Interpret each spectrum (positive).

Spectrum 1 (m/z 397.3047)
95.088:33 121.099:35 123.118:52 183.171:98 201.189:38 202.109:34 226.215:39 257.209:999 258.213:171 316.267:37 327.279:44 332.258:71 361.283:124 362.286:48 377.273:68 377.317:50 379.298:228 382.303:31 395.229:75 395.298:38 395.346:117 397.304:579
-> Tentative composition C22H41N2O4+. The call may need more than this one scan. Estimated probability 0.61. Eluted at 5.6 min.
Assigned peaks: 183.171: C12H23O+; 257.209: C15H29O3+; 332.258: C21H34NO2+; 361.283: C22H37N2O2+; 397.304: C22H41N2O4+ precursor

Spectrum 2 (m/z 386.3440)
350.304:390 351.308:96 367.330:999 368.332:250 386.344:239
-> Tentative composition C22H45N2O3+. The selected precursor is its M+1 isotope peak. Estimated probability 0.79. Eluted at 5.5 min.

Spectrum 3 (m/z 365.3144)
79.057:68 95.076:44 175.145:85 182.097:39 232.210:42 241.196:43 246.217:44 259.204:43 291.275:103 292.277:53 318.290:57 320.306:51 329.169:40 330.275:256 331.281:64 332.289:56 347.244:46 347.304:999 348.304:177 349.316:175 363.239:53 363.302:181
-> Tentative composition C22H41N2O2+. Estimated probability 0.61. Eluted at 5.6 min.
Assigned peaks: 175.145: C13H19+; 246.217: C17H28N+; 291.275: C19H35N2+; 330.275: C22H36NO+; 347.304: C22H39N2O+

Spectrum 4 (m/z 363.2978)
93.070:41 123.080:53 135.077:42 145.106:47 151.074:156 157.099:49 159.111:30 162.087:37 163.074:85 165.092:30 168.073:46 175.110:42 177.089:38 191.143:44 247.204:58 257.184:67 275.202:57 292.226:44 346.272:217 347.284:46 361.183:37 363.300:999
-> Tentative composition C22H39N2O2+. This ion alone may not settle the call. Estimated probability 0.57. Eluted at 5.5 min.
Assigned peaks: 93.070: C7H9+; 123.080: C8H11O+; 151.074: C9H11O2+; 157.099: C12H13+; 159.111: C7H15N2O2+; 163.074: C10H11O2+; 175.110: C12H15O+; 177.089: C11H13O2+; 191.143: C13H19O+; 247.204: C17H27O+; 292.226: C18H30NO2+; 346.272: C22H36NO2+; 363.300: C22H39N2O2+ precursor

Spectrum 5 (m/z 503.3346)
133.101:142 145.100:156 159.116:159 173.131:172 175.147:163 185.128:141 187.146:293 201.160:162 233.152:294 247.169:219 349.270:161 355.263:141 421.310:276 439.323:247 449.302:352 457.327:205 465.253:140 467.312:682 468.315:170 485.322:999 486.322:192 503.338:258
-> Ion C30H47O6+, likely [M+H]+ of C30H46O6; structure open. Estimated probability 0.73. Eluted at 5.7 min.
Assigned peaks: 133.101: C10H13+; 145.100: C11H13+; 159.116: C12H15+; 173.131: C13H17+; 175.147: C13H19+; 187.146: C14H19+; 201.160: C15H21+; 233.152: C15H21O2+; 247.169: C16H23O2+; 349.270: C22H37O3+; 355.263: C24H35O2+; 421.310: C29H41O2+; 449.302: C30H41O3+; 457.327: C29H45O4+; 467.312: C30H43O4+; 485.322: C30H45O5+; 503.338: C30H47O6+ precursor

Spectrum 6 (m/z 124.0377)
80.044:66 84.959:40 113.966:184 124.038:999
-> Tentative composition C6H6NO2+. A better scan would help confirm this. Eluted at 5.4 min.

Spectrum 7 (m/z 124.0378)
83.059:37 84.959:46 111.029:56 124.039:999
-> Tentative composition C6H6NO2+. Eluted at 5.4 min.

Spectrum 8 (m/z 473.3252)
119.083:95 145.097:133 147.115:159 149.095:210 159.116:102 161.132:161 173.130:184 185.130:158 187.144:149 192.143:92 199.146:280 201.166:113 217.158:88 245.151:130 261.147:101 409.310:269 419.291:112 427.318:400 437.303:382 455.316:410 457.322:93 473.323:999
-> Ion C29H45O5+, likely [M+H]+ of C29H44O5; structure open. Estimated probability 0.82. Eluted at 5.6 min.
Assigned peaks: 119.083: C9H11+; 147.115: C11H15+; 149.095: C10H13O+; 159.116: C12H15+; 161.132: C12H17+; 173.130: C13H17+; 185.130: C14H17+; 199.146: C15H19+; 217.158: C15H21O+; 245.151: C16H21O2+; 261.147: C16H21O3+; 409.310: C28H41O2+; 419.291: C29H39O2+; 427.318: C28H43O3+; 437.303: C29H41O3+; 455.316: C29H43O4+; 473.323: C29H45O5+ precursor

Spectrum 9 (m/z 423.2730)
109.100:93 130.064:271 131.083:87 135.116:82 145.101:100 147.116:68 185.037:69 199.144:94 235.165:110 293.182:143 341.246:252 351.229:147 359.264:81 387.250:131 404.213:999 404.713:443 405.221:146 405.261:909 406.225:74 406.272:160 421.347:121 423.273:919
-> Ion formula C24H39O6+; adduct and structure open. A better scan would help confirm this. Eluted at 5.5 min.

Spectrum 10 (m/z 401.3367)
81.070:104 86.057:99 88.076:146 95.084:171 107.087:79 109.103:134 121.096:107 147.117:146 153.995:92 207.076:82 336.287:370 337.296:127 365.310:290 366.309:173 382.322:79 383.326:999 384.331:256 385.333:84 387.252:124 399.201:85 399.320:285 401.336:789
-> Tentative composition C27H45O2+. The call may need more than this one scan. Eluted at 5.5 min.

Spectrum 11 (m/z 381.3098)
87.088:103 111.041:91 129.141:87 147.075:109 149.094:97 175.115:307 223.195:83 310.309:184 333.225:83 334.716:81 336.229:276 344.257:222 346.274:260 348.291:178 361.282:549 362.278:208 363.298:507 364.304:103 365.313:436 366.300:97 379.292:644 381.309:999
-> Ion formula C22H41N2O3+; adduct and structure open. A better scan would help confirm this. Eluted at 5.4 min.

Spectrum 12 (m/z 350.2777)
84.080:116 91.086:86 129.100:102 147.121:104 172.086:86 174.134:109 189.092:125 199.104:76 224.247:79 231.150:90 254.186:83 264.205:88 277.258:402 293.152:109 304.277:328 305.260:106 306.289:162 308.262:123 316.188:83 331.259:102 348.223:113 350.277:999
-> Ion C20H36N3O2+, likely [M+H]+ of C20H35N3O2; structure open. A better scan would help confirm this. Estimated probability 0.89. Eluted at 5.4 min.
Assigned peaks: 84.080: C5H10N+; 91.086: C3H11N2O+; 129.100: C6H13N2O+; 172.086: C10H10N3+; 264.205: C15H26N3O+; 277.258: C18H33N2+; 306.289: C19H36N3+; 350.277: C20H36N3O2+ precursor

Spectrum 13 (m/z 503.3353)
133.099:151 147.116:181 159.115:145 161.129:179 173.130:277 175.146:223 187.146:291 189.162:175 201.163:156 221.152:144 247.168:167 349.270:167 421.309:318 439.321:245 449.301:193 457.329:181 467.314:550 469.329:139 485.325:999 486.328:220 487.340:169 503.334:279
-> Ion C30H47O6+, likely [M+H]+ of C30H46O6; structure open. Class: Prenol lipids. Estimated probability 0.88. Eluted at 5.6 min.
Assigned peaks: 133.099: C10H13+; 147.116: C11H15+; 159.115: C12H15+; 161.129: C12H17+; 173.130: C13H17+; 175.146: C13H19+; 187.146: C14H19+; 189.162: C14H21+; 201.163: C15H21+; 221.152: C14H21O2+; 247.168: C16H23O2+; 349.270: C22H37O3+; 421.309: C29H41O2+; 439.321: C29H43O3+; 449.301: C30H41O3+; 457.329: C29H45O4+; 467.314: C30H43O4+; 485.325: C30H45O5+; 503.334: C30H47O6+ precursor

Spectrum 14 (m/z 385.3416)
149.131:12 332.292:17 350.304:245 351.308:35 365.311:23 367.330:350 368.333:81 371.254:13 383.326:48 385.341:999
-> Ion C22H45N2O3+, likely [M+H]+ of C22H44N2O3; structure open. Estimated probability 0.73. Eluted at 5.6 min.
Assigned peaks: 332.292: C22H38NO+; 350.304: C22H40NO2+; 367.330: C22H43N2O2+; 385.341: C22H45N2O3+ precursor

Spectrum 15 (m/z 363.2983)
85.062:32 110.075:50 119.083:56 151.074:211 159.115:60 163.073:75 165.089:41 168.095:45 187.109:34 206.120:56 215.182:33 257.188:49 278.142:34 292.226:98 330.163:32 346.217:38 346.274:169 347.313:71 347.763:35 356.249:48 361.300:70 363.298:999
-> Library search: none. Formula candidates: C22H39N2O2+, score 0.89. Top candidate: [M+H]+ of C22H38N2O2. If C22H39N2O2+: assigned ions: 346.274 C22H36NO2+, 292.226 C18H30NO2+, 187.109 C13H15O+, 165.089 C10H13O2+, 163.073 C10H11O2+, 159.115 C12H15+, 151.074 C9H11O2+, 119.083 C9H11+. Eluted at 5.5 min.

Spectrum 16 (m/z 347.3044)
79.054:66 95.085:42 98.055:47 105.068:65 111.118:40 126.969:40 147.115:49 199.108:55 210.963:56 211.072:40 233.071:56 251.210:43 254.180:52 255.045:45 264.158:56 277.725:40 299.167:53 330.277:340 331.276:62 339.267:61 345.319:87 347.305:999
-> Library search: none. Formula candidates: C22H39N2O+, score 0.42. Neutral losses: NH3 to 330.277. Fragments with one fitting formula: 79.054 C6H7+. Eluted at 5.6 min.

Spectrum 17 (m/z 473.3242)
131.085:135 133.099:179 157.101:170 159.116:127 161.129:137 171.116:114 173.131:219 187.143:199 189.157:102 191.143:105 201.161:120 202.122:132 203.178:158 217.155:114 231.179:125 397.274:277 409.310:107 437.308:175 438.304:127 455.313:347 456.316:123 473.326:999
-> Tentative composition C29H45O5+. Estimated probability 0.83. Eluted at 5.4 min.
Assigned peaks: 131.085: C10H11+; 133.099: C10H13+; 157.101: C12H13+; 159.116: C12H15+; 171.116: C13H15+; 173.131: C13H17+; 191.143: C13H19O+; 201.161: C15H21+; 203.178: C15H23+; 217.155: C15H21O+; 397.274: C26H37O3+; 409.310: C28H41O2+; 455.313: C29H43O4+; 473.326: C29H45O5+ precursor

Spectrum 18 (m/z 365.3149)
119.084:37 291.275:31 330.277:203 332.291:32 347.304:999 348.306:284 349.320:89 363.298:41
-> A weak lead: FA 18:3;O amide of putrescine, C22H40N2O2, [M+H]+. Estimated probability 0.74. Eluted at 5.6 min.
Assigned peaks: 330.277: C22H36NO+; 347.304: C22H39N2O+

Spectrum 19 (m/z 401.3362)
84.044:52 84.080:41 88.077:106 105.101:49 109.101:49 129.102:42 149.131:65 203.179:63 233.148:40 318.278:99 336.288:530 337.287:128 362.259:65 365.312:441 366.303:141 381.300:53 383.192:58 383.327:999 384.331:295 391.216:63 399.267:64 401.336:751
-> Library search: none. Formula candidates: C22H45N2O4+, score 0.65. Top candidate: [M+H]+ of C22H44N2O4. If C22H45N2O4+: fragment formulas: 383.327 C22H43N2O3+, 365.312 C22H41N2O2+, 336.288 C21H38NO2+, 318.278 C21H36NO+, 233.148 C10H21N2O4+, 203.179 C15H23+, 149.131 C11H17+, 129.102 C6H13N2O+, 109.101 C8H13+, 105.101 C4H13N2O+, 88.077 C4H10NO+, 84.080 C5H10N+, 84.044 C4H6NO+. Neutral losses: H2O to 383.327, 2 H2O to 365.312. Eluted at 5.4 min.

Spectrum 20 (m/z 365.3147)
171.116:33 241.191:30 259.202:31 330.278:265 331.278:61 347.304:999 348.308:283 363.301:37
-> A weak lead: FA 18:3;O amide of putrescine, C22H40N2O2, [M+H]+. Estimated probability 0.74. Eluted at 5.6 min.
Assigned peaks: 330.278: C22H36NO+; 347.304: C22H39N2O+

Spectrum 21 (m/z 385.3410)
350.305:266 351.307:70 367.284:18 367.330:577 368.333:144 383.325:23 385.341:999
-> Ion C22H45N2O3+, likely [M+H]+ of C22H44N2O3; structure open. Estimated probability 0.74. Eluted at 5.6 min.
Assigned peaks: 350.305: C22H40NO2+; 367.330: C22H43N2O2+; 385.341: C22H45N2O3+ precursor

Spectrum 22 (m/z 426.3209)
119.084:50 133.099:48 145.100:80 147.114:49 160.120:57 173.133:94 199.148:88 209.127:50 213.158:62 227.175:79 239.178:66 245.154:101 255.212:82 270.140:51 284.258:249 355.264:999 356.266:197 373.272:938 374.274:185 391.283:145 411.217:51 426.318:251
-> Ion formula C24H44NO5+; adduct and structure open. A better scan would help confirm this. Eluted at 5.6 min.

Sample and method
Source: Mus musculus
MS platform: maXis
Preparation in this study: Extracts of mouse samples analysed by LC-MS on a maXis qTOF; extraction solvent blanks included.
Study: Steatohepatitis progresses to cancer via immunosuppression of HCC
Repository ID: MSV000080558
